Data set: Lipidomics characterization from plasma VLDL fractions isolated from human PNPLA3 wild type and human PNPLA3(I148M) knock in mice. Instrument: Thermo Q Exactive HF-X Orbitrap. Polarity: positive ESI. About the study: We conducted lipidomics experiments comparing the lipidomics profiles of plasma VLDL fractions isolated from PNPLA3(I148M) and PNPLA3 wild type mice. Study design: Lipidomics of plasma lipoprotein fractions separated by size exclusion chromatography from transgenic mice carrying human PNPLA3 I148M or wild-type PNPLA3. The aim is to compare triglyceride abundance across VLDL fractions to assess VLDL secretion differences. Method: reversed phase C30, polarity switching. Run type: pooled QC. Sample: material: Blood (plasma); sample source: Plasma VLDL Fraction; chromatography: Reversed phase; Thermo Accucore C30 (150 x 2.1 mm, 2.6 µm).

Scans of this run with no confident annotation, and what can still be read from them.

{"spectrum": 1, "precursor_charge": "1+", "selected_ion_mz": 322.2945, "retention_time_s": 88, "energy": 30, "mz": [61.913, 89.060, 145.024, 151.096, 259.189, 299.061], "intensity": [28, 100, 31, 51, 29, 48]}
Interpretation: Ion formula probably C17H40NO4+. (p = 0.55).
Annotated peaks: m/z 151.096 C6H15O4+
Structure candidates for C17H36O4 [M+NH4]+, most likely first: 2-[2-(2-undecoxyethoxy)ethoxy]ethanol, CCCCCCCCCCCOCCOCCOCCO 43% | other 57%

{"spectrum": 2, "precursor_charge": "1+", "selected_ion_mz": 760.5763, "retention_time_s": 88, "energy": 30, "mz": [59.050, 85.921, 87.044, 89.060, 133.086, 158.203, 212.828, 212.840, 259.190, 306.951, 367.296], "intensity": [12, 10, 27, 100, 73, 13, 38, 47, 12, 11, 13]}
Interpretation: Ion formula probably C38H82NO13+. (p = 0.55).
Annotated peaks: m/z 59.050 C3H7O+ | m/z 87.044 C4H7O2+ | m/z 89.060 C4H9O2+ | m/z 133.086 C6H13O3+ | m/z 259.190 C14H27O4+
Structure candidates for C38H78O13 [M+NH4]+, most likely first: CCCCCCCCCCCCCCOCCOCCOCCOCCOCCOCCOCCOCCOCCOCCOCCOCCO 16% | other 84%

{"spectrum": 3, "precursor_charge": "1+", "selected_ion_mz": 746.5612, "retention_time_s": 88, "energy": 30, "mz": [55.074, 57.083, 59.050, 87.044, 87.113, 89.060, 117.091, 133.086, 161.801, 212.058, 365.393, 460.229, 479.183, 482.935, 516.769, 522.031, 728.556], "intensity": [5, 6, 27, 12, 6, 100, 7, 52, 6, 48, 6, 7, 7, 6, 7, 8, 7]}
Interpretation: Likely formula C37H76O13 ([M+NH4]+, ion C37H80NO13+). (p = 0.74).
Annotated peaks: m/z 59.050 C3H7O+ | m/z 87.044 C4H7O2+ | m/z 89.060 C4H9O2+ | m/z 117.091 C6H13O2+ | m/z 133.086 C6H13O3+
Structure candidates for C37H76O13 [M+NH4]+, most likely first: CCCCCCCCCCCCCOCCOCCOCCOCCOCCOCCOCCOCCOCCOCCOCCOCCO 30% | CC(C)CCCCCCCCCCOCCOCCOCCOCCOCCOCCOCCOCCOCCOCCOCCOCCO 3% | other 67%

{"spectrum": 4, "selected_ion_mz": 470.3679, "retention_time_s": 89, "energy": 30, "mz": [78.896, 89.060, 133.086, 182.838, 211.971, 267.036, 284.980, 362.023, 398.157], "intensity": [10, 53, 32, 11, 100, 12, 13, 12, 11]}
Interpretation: Low-mass fragments fit 133.086 C6H13O3+, 89.060 C4H9O2+. Commonly read as 133.086 (polyethylene glycol unit), 89.060 (polyethylene glycol unit), though other structures fit. The spectrum may be mixed.

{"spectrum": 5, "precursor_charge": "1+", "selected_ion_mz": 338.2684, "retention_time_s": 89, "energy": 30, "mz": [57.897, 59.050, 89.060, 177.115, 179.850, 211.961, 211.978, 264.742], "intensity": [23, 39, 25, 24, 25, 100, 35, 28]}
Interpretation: Ion formula probably C20H36NO3+. Much of the strong signal is not assigned to this ion. The spectrum may be mixed.

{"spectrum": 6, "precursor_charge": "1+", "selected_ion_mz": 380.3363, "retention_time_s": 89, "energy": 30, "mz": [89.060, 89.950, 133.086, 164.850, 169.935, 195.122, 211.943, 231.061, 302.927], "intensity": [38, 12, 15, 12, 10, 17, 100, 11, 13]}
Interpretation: Ion formula probably C20H46NO5+. The call may need more than this one scan. Much of the strong signal is not assigned to this ion.

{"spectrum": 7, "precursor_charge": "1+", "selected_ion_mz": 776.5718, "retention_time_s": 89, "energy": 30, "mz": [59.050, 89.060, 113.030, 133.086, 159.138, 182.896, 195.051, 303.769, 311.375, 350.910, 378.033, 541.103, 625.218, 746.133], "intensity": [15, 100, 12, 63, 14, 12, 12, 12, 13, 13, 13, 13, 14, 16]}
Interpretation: Low-mass fragments fit 159.138 C9H19O2+, 133.086 C6H13O3+, 89.060 C4H9O2+. Commonly read as 133.086 (polyethylene glycol unit), 89.060 (polyethylene glycol unit), though other structures fit.

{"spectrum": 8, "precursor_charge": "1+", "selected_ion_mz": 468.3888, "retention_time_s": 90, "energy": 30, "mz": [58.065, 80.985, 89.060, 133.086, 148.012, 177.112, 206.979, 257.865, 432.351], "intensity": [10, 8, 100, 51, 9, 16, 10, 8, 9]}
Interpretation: Likely formula C24H50O7 ([M+NH4]+, ion C24H54NO7+). Likely class: Organooxygen compounds. (p = 0.83).
Structure candidates for C24H50O7 [M+NH4]+, most likely first: Hexaethylene glycol monododecyl ether, CCCCCCCCCCCCOCCOCCOCCOCCOCCOCCO 9% | CCCCCCCCCCC(C)OCCOCCOCCOCCOCCOCCO (in silico) 5% | CCCCCCCC(CCCC)OCCOCCOCCOCCOCCOCCO 4% | other 82%
